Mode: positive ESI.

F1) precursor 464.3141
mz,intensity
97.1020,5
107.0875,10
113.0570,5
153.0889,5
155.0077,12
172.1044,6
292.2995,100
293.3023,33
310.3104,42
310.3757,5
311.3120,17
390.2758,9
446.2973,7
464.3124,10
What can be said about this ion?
A weak lead: LPE O-18:2, C23H46NO6P, [M+H]+. A better scan would help confirm this. tR 409 s.
Peaks:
- 97.1020: C7H13+
- 292.2995: C20H38N+
- 310.3104: C20H40NO+
- 390.2758: C20H41NO4P+
- 464.3124: C23H47NO6P+ precursor

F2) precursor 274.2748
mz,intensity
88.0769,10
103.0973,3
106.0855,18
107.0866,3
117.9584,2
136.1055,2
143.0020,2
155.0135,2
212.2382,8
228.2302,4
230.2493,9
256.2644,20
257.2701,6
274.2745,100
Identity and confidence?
Ion C16H36NO2+, likely [M+H]+ of C16H35NO2; structure open. tR 315 s.
Possible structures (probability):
- Lauryldiethanolamine, CCCCCCCCCCCCN(CCO)CCO as [M+H]+ 38%
- Palmitic acid, CCCCCCCCCCCCCCCC(=O)O as [M+NH4]+ 9%
- not listed 53%
Peaks:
- 88.0769: C4H10NO+
- 106.0855: C4H12NO2+
- 212.2382: C14H30N+
- 230.2493: C14H32NO+
- 256.2644: C16H34NO+
- 274.2745: C16H36NO2+ precursor

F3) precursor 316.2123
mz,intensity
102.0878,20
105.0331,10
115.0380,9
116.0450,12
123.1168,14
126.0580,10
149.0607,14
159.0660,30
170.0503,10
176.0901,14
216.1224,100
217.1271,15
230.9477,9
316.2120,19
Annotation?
Tentatively COC(=O)CCC(=O)OCCN1C(C)(C)CC(O)CC1(C)C (C16H29NO5, [M+H]+). tR 79 s.
Possible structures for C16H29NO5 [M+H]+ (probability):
- COC(=O)CCC(=O)OCCN1C(C)(C)CC(O)CC1(C)C 54%
- C=C(CC(=O)OC)OOCCN1C(C)(C)CC(O)CC1(C)C 6%
- not listed 40%
Peaks:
- 105.0331: C7H5O+
- 115.0380: C5H7O3+
- 123.1168: C9H15+
- 149.0607: C9H9O2+
- 159.0660: C7H11O4+
- 216.1224: C10H18NO4+
- 316.2120: C16H30NO5+ precursor

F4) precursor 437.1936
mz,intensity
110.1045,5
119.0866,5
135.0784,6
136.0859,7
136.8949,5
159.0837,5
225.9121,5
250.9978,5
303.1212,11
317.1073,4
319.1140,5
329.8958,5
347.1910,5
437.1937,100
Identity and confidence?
Best ion formula, uncertain: C24H30NaO6+. tR 351 s.

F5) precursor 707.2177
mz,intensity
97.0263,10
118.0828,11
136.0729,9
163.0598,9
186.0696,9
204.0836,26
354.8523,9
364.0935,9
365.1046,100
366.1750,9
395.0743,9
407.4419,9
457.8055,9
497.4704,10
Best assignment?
Best ion formula, uncertain: C24H44NaO22+. A better scan would help confirm this. tR 46 s.
Peaks:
- 97.0263: C3H6NaO2+
- 163.0598: C6H11O5+

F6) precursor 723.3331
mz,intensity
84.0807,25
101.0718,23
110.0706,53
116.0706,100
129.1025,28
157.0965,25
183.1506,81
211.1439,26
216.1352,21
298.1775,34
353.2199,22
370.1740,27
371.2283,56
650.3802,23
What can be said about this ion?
Low-mass fragments fit 116.0706 C5H10NO2+, 101.0718 C4H9N2O+, 84.0807 C5H10N+. Possible markers: 84.0807 (lysine or pipecolate immonium). tR 202 s.

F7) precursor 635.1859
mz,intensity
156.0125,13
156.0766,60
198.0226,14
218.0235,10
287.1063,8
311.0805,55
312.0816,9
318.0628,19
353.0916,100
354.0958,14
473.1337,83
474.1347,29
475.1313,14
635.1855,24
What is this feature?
Likely COc1cc(NS(=O)(=O)c2ccc(NC3OC(CO)C(OC4OC(CO)C(O)C(O)C4O)C(O)C3O)cc2)nc(OC)n1 or a close isomer (C24H34N4O14S, [M+H]+). tR 185 s.
Possible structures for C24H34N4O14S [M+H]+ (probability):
- COc1cc(NS(=O)(=O)c2ccc(NC3OC(CO)C(OC4OC(CO)C(O)C(O)C4O)C(O)C3O)cc2)nc(OC)n1 73%
- not listed 27%
Peaks:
- 156.0125: C6H6NO2S+
- 156.0766: C6H10N3O2+
- 198.0226: C8H8NO3S+
- 635.1855: C24H35N4O14S+ precursor

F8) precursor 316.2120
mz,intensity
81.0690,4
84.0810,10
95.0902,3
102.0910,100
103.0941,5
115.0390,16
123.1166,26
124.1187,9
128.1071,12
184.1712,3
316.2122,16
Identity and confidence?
Ion C16H30NO5+, likely [M+H]+ of C16H29NO5; structure open. Likely class: Fatty Acyls. tR 134 s.
Possible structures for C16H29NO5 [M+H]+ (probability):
- COC(=O)CCC(=O)OCCN1C(C)(C)CC(O)CC1(C)C 11%
- CC1(C)CC(OC(=O)CCCC(=O)O)CC(C)(C)N1CCO (in silico) 3%
- COC(=O)CCC(=O)OC1CC(C)(C)N(CCO)C(C)(C)C1 (in silico) 3%
- not listed 83%
Peaks:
- 81.0690: C6H9+
- 84.0810: C5H10N+
- 102.0910: C5H12NO+
- 115.0390: C5H7O3+
- 123.1166: C9H15+
- 128.1071: C7H14NO+
- 316.2122: C16H30NO5+ precursor

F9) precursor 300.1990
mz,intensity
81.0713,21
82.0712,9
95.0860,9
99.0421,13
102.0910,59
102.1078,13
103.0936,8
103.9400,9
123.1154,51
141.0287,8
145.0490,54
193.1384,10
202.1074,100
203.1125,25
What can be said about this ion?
Reads as magnesium adduct ion (MgC12H31NO4Na+). tR 178 s.

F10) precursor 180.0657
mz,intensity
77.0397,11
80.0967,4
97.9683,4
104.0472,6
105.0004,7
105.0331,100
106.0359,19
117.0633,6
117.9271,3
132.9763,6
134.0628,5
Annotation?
Composition C9H10NO3+; not identified further. A better scan would help confirm this. tR 87 s.
Peaks:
- 77.0397: C6H5+
- 105.0331: C7H5O+

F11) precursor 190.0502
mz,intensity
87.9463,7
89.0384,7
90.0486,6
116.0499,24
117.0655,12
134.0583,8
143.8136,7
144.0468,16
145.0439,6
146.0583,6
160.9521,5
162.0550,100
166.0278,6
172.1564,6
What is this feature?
Composition C10H8NO3+; not identified further. A better scan would help confirm this. tR 83 s.
Peaks:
- 89.0384: C7H5+
- 116.0499: C8H6N+
- 162.0550: C9H8NO2+

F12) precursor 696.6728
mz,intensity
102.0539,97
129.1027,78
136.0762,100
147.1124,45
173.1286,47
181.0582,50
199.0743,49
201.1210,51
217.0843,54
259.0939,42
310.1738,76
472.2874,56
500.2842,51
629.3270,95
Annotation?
Low-mass fragments fit 102.0539 C4H8NO2+. tR 193 s.

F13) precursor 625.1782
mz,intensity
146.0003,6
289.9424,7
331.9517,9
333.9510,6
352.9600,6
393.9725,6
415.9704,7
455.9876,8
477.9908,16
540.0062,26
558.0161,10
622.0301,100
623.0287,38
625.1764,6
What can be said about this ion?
Composition C28H33O16+; not identified further. Some main peaks are unassigned, so the spectrum may be mixed. tR 58 s.

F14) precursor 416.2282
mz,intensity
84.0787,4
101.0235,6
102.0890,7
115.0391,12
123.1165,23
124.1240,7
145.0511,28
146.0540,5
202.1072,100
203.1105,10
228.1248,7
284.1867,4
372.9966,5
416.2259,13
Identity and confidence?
Ion C20H34NO8+, likely [M+H]+ of C20H33NO8; structure open. tR 177 s.
Possible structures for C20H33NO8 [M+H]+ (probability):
- COC(=O)CCC(=O)OC1CC(C)(C)N(CCOC(=O)CCC(=O)O)C(C)(C)C1 (in silico) 18%
- not listed 82%
Peaks:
- 101.0235: C4H5O3+
- 115.0391: C5H7O3+
- 123.1165: C9H15+
- 145.0511: C6H9O4+
- 202.1072: C9H16NO4+
- 228.1248: C11H18NO4+
- 416.2259: C20H34NO8+ precursor

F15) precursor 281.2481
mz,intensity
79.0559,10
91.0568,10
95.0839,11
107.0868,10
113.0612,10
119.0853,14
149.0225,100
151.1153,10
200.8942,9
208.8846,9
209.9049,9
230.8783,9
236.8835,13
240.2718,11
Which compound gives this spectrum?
Best ion formula, uncertain: C18H33O2+. A better scan would help confirm this. Some main peaks are unassigned, so the spectrum may be mixed. tR 446 s.

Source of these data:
Species: Homo sapiens
MS platform: maXis
Sample metadata: method: RPLC positive mode, maXis impact HD; material: breast milk
Dataset: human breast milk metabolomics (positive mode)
